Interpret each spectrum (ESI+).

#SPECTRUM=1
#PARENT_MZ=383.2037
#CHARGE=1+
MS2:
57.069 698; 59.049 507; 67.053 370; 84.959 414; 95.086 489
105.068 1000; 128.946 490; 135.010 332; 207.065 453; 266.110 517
[M+Na]+ of C18H32O7; best candidate, uncertain: Tributyl citrate, CCCCOC(=O)CC(O)(CC(=O)OCCCC)C(=O)OCCCC. A better scan would help confirm this. Observed at 3.5 min.
Ranked candidates for C18H32O7 [M+Na]+: Tributyl citrate, CCCCOC(=O)CC(O)(CC(=O)OCCCC)C(=O)OCCCC (0.69); tributan-2-yl 2-hydroxypropane-1,2,3-tricarboxylate, CCC(C)OC(=O)CC(O)(CC(=O)OC(C)CC)C(=O)OC(C)CC (0.05); tris(2-methylpropyl) 2-hydroxypropane-1,2,3-tricarboxylate, CC(C)COC(=O)CC(O)(CC(=O)OCC(C)C)C(=O)OCC(C)C (0.03); other (0.23)
Peak formulas, by exact mass: 57.069 = C4H9+; 59.049 = C3H7O+; 67.053 = C5H7+; 95.086 = C7H11+; 207.065 = C11H11O4+

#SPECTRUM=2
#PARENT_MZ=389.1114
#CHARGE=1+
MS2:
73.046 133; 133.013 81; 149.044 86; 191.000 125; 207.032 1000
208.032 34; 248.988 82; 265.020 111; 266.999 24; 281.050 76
Reads as siloxane background ion. Observed at 3.5 min.

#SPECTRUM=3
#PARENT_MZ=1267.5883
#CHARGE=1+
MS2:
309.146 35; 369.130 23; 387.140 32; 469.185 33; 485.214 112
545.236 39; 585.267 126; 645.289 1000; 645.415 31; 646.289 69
Composition C64H92NaO24+; not identified further. Some main peaks are unassigned, so the spectrum may be mixed. Observed at 3.6 min.

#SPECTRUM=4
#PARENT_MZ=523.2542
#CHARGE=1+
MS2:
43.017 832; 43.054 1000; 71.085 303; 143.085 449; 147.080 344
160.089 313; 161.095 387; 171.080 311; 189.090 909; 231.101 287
Ion formula probably C27H39O10+. Observed at 3.7 min.
Peak formulas, by exact mass: 43.017 = C2H3O+; 43.054 = C3H7+; 71.085 = C5H11+; 143.085 = C11H11+; 147.080 = C10H11O+; 160.089 = C11H12O+•; 161.095 = C11H13O+; 171.080 = C12H11O+; 189.090 = C12H13O2+; 231.101 = C14H15O3+

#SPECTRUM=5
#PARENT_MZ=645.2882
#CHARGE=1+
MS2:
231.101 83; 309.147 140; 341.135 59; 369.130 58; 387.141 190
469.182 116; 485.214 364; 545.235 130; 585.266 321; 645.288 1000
Ion C32H46NaO12+, likely [M+Na]+ of C32H46O12; structure open. Observed at 3.7 min.
Ranked candidates for C32H46O12 [M+Na]+: thapsigargicin, CC=C(C)C(=O)OC1C(C)=C2C(C1OC(=O)CCCCC)C(C)(OC(C)=O)CC(OC(=O)CCC)C1(O)C2OC(=O)C1(C)O (0.43); CC=C(C)C(=O)OC1C(C)=C2C(C1OC(=O)CCCCCCC)C(C)(OC(C)=O)CC(OC(C)=O)C1(O)C2OC(=O)C1(C)O (0.08); CC=C(C)C(=O)OC1C(C)=C2C(C1OC(=O)CCCC)C(C)(OC(C)=O)CC(OC(=O)C(C)CC)C1(O)C2OC(=O)C1(C)O (0.05); other (0.44)
Peak formulas, by exact mass: 231.101 = C14H15O3+; 469.182 = C24H30NaO8+; 645.288 = C32H46NaO12+ (precursor)

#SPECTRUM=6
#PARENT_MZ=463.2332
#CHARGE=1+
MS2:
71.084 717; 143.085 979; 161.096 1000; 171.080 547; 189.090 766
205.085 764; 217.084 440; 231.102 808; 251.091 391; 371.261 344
Ion formula probably C25H35O8+. A better scan would help confirm this. Observed at 3.7 min.
Peak formulas, by exact mass: 71.084 = C5H11+; 143.085 = C11H11+; 161.096 = C11H13O+; 171.080 = C12H11O+; 189.090 = C12H13O2+; 205.085 = C12H13O3+; 217.084 = C13H13O3+; 231.102 = C14H15O3+; 251.091 = C13H15O5+

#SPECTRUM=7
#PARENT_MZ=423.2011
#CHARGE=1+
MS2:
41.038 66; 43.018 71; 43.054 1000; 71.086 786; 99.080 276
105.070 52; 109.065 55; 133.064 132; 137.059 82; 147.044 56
Ion formula probably C22H31O8+. A better scan would help confirm this. Observed at 3.7 min.
Peak formulas, by exact mass: 41.038 = C3H5+; 43.018 = C2H3O+; 43.054 = C3H7+; 71.086 = C5H11+; 99.080 = C6H11O+; 105.070 = C8H9+; 109.065 = C7H9O+; 133.064 = C9H9O+; 137.059 = C8H9O2+; 147.044 = C9H7O2+

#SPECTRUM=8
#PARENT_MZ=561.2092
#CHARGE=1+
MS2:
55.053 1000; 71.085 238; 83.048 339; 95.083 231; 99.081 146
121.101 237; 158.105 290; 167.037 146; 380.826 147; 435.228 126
Ion C27H38KO10+, likely [M+K]+ of C27H38O10; structure open. A better scan would help confirm this. Observed at 3.8 min.
Ranked candidates for C27H38O10 [M+K]+: Neohelmanthicin C, CC=C(C)C(=O)OC(c1cc(OC)c2c(c1)OCO2)C(C)OC(=O)C(C)(O)C(C)OC(=O)CCCCC (0.31); other (0.69)
Peak formulas, by exact mass: 55.053 = C4H7+; 71.085 = C5H11+; 83.048 = C5H7O+; 99.081 = C6H11O+; 121.101 = C9H13+

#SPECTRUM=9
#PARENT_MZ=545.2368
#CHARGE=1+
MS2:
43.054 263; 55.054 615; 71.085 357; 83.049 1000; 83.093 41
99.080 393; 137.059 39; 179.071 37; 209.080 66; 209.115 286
[M+Na]+ of C27H38O10; best candidate, uncertain: Neohelmanthicin C, CC=C(C)C(=O)OC(c1cc(OC)c2c(c1)OCO2)C(C)OC(=O)C(C)(O)C(C)OC(=O)CCCCC. Observed at 3.8 min.
Ranked candidates for C27H38O10 [M+Na]+: Neohelmanthicin C, CC=C(C)C(=O)OC(c1cc(OC)c2c(c1)OCO2)C(C)OC(=O)C(C)(O)C(C)OC(=O)CCCCC (0.58); other (0.42)
Peak formulas, by exact mass: 43.054 = C3H7+; 55.054 = C4H7+; 71.085 = C5H11+; 83.049 = C5H7O+; 99.080 = C6H11O+; 209.080 = C11H13O4+; 209.115 = C10H18NaO3+

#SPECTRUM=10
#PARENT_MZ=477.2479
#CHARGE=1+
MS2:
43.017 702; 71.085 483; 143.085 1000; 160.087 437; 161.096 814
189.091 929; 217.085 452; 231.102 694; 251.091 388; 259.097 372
Ion formula probably C26H37O8+. Possibly formed in the source. Observed at 3.8 min.
Peak formulas, by exact mass: 43.017 = C2H3O+; 71.085 = C5H11+; 143.085 = C11H11+; 160.087 = C11H12O+•; 161.096 = C11H13O+; 189.091 = C12H13O2+; 217.085 = C13H13O3+; 231.102 = C14H15O3+; 251.091 = C13H15O5+; 259.097 = C15H15O4+

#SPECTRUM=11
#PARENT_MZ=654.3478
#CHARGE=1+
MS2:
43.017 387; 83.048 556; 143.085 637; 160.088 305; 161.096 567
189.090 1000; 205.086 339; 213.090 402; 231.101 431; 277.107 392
[M+NH4]+ of C33H48O12; a weak lead is C=C(C)C(=O)OC1C(C)=C2C(C1OC(=O)CCCCCCC)C(C)(OC(C)=O)CC(OC(=O)CCC)C1(O)C2OC(=O)C1(C)O or something close to it. Observed at 3.9 min.
Peak formulas, by exact mass: 43.017 = C2H3O+; 83.048 = C5H7O+; 143.085 = C11H11+; 160.088 = C11H12O+•; 161.096 = C11H13O+; 189.090 = C12H13O2+; 205.086 = C12H13O3+; 213.090 = C14H13O2+; 231.101 = C14H15O3+; 277.107 = C15H17O5+

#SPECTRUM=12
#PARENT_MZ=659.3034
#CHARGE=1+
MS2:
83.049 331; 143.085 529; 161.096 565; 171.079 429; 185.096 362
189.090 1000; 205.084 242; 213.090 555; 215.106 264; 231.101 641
Ion C33H48NaO12+, likely [M+Na]+ of C33H48O12; structure open. A better scan would help confirm this. Observed at 3.9 min.
Ranked candidates for C33H48O12 [M+Na]+: CC=C(C)C(=O)OC1C(C)=C2C(C1OC(=O)CCCCCC)C(C)(OC(C)=O)CC(OC(=O)CCC)C1(O)C2OC(=O)C1(C)O (in silico) (0.08); CC=C(C)C(=O)OC1C(C)=C2C(C1OC(=O)CCCCCCC)C(C)(OC(C)=O)CC(OC(=O)CC)C1(O)C2OC(=O)C1(C)O (0.06); CC=C(C)C(=O)OC1C(C)=C2C(C1OC(=O)CCCCC)C(C)(OC(C)=O)CC(OC(=O)CCC)C1(O)C2OC2OCOC21C (0.04); other (0.82)
Peak formulas, by exact mass: 83.049 = C5H7O+; 143.085 = C11H11+; 161.096 = C11H13O+; 171.079 = C12H11O+; 185.096 = C13H13O+; 189.090 = C12H13O2+; 213.090 = C14H13O2+; 215.106 = C14H15O2+; 231.101 = C14H15O3+

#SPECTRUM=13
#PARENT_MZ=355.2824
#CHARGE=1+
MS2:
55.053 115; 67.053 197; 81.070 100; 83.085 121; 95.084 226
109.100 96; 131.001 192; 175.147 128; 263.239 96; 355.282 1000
Ion formula probably C21H39O4+. Observed at 4.0 min.
Peak formulas, by exact mass: 55.053 = C4H7+; 67.053 = C5H7+; 81.070 = C6H9+; 83.085 = C6H11+; 95.084 = C7H11+; 109.100 = C8H13+; 175.147 = C13H19+; 355.282 = C21H39O4+ (precursor)

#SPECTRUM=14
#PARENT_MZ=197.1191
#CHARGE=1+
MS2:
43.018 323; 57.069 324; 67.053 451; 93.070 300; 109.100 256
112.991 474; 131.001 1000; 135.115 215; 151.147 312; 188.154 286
By mass alone: 43.018 C2H3O+. Observed at 4.0 min.

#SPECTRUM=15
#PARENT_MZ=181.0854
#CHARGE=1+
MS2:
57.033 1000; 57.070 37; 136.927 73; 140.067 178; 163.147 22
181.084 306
Ion C10H13O3+, likely [M+H]+ of C10H12O3; structure open. Observed at 4.0 min.
Ranked candidates for C10H12O3 [M+H]+: CCC(=O)c1ccc(O)c(OC)c1 (0.45); 1-(3-hydroxy-4-methoxyphenyl)propan-1-one, CCC(=O)c1ccc(OC)c(O)c1 (0.05); other (0.50)
Peak formulas, by exact mass: 57.033 = C3H5O+; 181.084 = C10H13O3+ (precursor)

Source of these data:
Organism or sample type: Thapsia garganica
Preparation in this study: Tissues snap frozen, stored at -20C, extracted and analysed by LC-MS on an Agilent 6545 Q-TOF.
Project: Thapsia Chemical Defense
Keywords: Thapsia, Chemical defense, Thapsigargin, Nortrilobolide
